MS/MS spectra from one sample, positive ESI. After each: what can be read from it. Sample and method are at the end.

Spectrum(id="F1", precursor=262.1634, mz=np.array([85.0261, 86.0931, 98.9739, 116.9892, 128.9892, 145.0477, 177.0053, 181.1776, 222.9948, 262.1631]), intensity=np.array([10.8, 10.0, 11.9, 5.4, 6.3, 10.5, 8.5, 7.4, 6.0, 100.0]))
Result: Best ion formula, uncertain: C12H24NO5+. This spectrum alone may not be enough to confirm it. Elutes at 54 s.

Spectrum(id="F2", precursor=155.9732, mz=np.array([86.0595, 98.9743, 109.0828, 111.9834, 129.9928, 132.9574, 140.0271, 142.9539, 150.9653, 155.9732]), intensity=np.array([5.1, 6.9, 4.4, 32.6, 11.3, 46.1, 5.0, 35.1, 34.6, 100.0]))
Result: Likely inorganic or metal-containing ion. Elutes at 41 s.

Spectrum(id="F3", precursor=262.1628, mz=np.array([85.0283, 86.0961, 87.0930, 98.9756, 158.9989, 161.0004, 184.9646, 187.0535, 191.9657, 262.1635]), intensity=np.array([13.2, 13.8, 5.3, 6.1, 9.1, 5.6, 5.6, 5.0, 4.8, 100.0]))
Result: By mass alone: 86.0961 C5H12N+, 85.0283 C4H5O2+. Possible markers: 86.0961 (leucine or isoleucine immonium). Elutes at 52 s.

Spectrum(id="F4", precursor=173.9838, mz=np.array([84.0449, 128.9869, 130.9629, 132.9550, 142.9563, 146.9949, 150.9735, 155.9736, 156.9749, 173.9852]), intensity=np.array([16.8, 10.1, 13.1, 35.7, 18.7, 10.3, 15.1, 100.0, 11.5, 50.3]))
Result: Likely inorganic or metal-containing ion. A better scan would help confirm this. Elutes at 43 s.

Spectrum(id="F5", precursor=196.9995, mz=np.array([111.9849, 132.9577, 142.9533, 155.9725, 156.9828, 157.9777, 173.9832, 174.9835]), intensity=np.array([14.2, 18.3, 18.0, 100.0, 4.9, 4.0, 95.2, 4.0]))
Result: Likely inorganic or metal-containing ion. Elutes at 45 s.

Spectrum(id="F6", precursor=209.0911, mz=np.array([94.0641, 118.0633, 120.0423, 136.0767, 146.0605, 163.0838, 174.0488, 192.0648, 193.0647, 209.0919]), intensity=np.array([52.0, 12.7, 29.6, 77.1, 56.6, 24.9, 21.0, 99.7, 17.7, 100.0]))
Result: The ion is C10H13N2O3+. A better scan would help confirm this. Elutes at 50 s.

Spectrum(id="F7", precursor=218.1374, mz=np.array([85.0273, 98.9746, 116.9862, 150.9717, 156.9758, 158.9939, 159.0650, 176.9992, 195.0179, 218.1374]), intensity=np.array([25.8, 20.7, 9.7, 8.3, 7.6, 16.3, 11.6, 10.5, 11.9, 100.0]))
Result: Best ion formula, uncertain: C10H20NO4+. Elutes at 41 s.

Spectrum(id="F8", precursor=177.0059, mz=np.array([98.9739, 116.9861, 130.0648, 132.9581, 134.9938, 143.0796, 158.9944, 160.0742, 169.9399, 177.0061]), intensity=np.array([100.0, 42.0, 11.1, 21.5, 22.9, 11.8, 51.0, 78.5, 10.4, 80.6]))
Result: Likely inorganic or metal-containing ion. A better scan would help confirm this. Elutes at 55 s.

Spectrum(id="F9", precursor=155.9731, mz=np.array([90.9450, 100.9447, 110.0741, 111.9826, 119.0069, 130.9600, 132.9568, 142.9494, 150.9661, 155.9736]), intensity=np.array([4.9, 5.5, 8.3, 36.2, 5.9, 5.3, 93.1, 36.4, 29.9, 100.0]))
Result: Likely inorganic or metal-containing ion. Elutes at 44 s.

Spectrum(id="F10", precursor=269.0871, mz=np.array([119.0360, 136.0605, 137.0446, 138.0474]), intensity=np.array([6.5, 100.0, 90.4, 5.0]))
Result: Likely Inosine, O=c1nc[nH]c2c1ncn2C1OC(CO)C(O)C1O (C10H12N4O5, [M+H]+). Class: Purine nucleosides. Elutes at 41 s.
Chance of each structure for C10H12N4O5 [M+H]+: Inosine, O=c1nc[nH]c2c1ncn2C1OC(CO)C(O)C1O, p=0.88; not listed, p=0.12

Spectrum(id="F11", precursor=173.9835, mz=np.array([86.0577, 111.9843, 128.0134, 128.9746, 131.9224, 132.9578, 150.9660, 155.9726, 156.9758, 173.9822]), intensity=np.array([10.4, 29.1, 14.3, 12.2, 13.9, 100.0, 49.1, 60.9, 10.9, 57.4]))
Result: Likely inorganic or metal-containing ion. A better scan would help confirm this. Elutes at 56 s.

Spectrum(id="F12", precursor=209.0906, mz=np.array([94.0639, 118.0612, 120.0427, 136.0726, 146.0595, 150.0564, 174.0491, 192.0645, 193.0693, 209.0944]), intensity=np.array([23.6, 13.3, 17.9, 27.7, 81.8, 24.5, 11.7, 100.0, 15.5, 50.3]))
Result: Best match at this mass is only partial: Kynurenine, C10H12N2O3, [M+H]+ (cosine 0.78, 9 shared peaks). Tentative formulas, best first: C10H13N2O3+ (score 0.97, explains 41%). Top candidate: [M+H]+ of C10H12N2O3. Assuming C10H13N2O3+: peaks explained: 192.0645 C10H10NO3+, 146.0595 C9H8NO+, 120.0427 C7H6NO+, 94.0639 C6H8N+. Elutes at 45 s.

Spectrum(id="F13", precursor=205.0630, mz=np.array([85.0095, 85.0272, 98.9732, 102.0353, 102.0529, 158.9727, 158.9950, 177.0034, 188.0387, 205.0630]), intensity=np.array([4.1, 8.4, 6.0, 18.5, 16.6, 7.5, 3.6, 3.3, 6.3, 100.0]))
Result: Ion C7H13N2O3S+, likely [M+H]+ of C7H12N2O3S; structure open. A better scan would help confirm this. Elutes at 39 s.
Chance of each structure for C7H12N2O3S [M+H]+: 2-[(2-methyl-1,3-thiazolidine-4-carbonyl)amino]acetic acid, CC1NC(C(=O)NCC(=O)O)CS1, p=0.27; not listed, p=0.73

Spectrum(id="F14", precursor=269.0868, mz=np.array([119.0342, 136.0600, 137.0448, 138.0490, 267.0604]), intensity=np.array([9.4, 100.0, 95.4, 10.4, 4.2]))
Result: Likely Inosine, O=c1nc[nH]c2c1ncn2C1OC(CO)C(O)C1O (C10H12N4O5, [M+H]+). Elutes at 40 s.
Chance of each structure for C10H12N4O5 [M+H]+: Inosine, O=c1nc[nH]c2c1ncn2C1OC(CO)C(O)C1O, p=0.87; not listed, p=0.13

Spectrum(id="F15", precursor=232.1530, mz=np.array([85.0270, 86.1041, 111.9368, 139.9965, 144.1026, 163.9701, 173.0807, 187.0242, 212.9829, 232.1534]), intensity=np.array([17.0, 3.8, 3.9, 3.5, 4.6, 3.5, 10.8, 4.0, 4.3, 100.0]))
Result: Assigned ions: 173.0807 C8H13O4+, 85.0270 C4H5O2+. The ion is C11H22NO4+. Elutes at 51 s.

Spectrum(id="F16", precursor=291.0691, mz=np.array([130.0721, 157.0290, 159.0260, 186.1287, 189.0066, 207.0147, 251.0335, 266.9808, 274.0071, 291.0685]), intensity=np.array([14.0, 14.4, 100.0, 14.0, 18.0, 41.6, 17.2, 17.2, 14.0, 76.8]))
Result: The ion is C10H12N4NaO5+. Another ion of the same compound would help confirm this. Elutes at 57 s.

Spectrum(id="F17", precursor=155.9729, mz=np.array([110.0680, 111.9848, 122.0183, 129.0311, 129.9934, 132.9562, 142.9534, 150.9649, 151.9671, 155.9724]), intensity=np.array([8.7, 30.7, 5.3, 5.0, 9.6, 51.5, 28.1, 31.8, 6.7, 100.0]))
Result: Likely inorganic or metal-containing ion. Elutes at 42 s.

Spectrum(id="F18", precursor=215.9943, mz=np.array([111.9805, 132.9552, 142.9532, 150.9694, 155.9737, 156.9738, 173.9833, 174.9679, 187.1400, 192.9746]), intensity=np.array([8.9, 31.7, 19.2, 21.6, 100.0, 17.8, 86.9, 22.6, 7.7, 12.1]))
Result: Likely inorganic or metal-containing ion. Elutes at 55 s.

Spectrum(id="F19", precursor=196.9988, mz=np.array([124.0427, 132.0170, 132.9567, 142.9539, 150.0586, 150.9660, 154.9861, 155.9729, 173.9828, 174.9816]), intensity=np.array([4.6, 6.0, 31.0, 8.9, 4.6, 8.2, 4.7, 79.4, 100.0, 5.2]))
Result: Likely inorganic or metal-containing ion. Elutes at 42 s.

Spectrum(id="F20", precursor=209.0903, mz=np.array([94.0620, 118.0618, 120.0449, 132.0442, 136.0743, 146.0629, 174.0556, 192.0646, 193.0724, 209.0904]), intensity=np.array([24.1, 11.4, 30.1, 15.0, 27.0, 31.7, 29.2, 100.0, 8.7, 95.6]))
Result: Ion C10H13N2O3+, likely [M+H]+ of C10H12N2O3; structure open. A better scan would help confirm this. Elutes at 48 s.
Chance of each structure for C10H12N2O3 [M+H]+: Kynurenine, Nc1ccccc1C(=O)CC(N)C(=O)O, p=0.20; not listed, p=0.80

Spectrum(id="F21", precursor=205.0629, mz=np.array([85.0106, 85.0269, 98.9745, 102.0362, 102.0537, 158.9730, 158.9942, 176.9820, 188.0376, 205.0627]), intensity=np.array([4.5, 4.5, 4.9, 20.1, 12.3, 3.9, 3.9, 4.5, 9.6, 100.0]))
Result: Ion C7H13N2O3S+, likely [M+H]+ of C7H12N2O3S; structure open. A better scan would help confirm this. Elutes at 40 s.
Chance of each structure for C7H12N2O3S [M+H]+: 2-[(2-methyl-1,3-thiazolidine-4-carbonyl)amino]acetic acid, CC1NC(C(=O)NCC(=O)O)CS1, p=0.27; not listed, p=0.73

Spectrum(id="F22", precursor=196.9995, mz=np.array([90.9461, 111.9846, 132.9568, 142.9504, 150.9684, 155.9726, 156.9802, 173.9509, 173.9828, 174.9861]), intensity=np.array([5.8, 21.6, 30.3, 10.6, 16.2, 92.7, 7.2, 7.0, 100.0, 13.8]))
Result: Likely inorganic or metal-containing ion. Elutes at 52 s.

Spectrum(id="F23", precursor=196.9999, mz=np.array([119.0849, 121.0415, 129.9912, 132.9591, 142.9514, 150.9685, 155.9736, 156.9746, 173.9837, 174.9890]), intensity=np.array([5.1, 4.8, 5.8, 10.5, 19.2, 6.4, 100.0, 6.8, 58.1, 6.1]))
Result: Likely inorganic or metal-containing ion. Elutes at 51 s.

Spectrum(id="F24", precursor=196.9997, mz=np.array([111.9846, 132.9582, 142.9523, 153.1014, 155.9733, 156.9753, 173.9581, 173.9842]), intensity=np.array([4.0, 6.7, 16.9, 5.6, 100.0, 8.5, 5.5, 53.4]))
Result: Likely inorganic or metal-containing ion. Elutes at 49 s.

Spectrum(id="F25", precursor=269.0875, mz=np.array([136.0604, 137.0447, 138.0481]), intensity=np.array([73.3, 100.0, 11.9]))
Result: Likely Inosine, O=c1nc[nH]c2c1ncn2C1OC(CO)C(O)C1O (C10H12N4O5, [M+H]+). Elutes at 43 s.
Chance of each structure for C10H12N4O5 [M+H]+: Inosine, O=c1nc[nH]c2c1ncn2C1OC(CO)C(O)C1O, p=0.88; not listed, p=0.12

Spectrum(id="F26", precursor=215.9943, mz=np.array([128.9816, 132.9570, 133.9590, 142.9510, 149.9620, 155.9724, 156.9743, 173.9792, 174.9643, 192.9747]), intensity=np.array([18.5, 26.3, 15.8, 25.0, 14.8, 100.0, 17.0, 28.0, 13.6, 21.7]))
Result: Likely inorganic or metal-containing ion. Elutes at 56 s.

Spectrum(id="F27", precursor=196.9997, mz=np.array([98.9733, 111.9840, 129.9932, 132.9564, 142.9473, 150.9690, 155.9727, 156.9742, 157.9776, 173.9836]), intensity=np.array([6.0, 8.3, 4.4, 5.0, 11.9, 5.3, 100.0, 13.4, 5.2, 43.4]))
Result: Likely inorganic or metal-containing ion. Elutes at 46 s.

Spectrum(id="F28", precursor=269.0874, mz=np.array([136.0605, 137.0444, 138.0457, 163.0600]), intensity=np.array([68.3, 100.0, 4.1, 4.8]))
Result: Likely Inosine, O=c1nc[nH]c2c1ncn2C1OC(CO)C(O)C1O (C10H12N4O5, [M+H]+). Class: Purine nucleosides. Elutes at 38 s.
Chance of each structure for C10H12N4O5 [M+H]+: Inosine, O=c1nc[nH]c2c1ncn2C1OC(CO)C(O)C1O, p=0.88; not listed, p=0.12

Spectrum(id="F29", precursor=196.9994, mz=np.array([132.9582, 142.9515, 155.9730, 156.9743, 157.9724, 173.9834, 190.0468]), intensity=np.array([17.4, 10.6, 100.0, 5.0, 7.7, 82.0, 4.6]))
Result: Likely inorganic or metal-containing ion. Elutes at 53 s.

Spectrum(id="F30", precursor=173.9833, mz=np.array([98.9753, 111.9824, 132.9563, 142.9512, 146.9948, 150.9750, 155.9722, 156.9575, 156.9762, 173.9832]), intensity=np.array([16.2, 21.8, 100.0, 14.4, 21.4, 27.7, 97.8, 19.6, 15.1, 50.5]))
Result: Likely inorganic or metal-containing ion. A better scan would help confirm this. Elutes at 55 s.

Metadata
Organism or sample type: Mus musculus
Mass spectrometer: Bruker impact HD (Q-TOF)
This injection: time: embryonic day 15.5
Data set: Maternal and fetal metabolites during MIA (mosue) E15.5
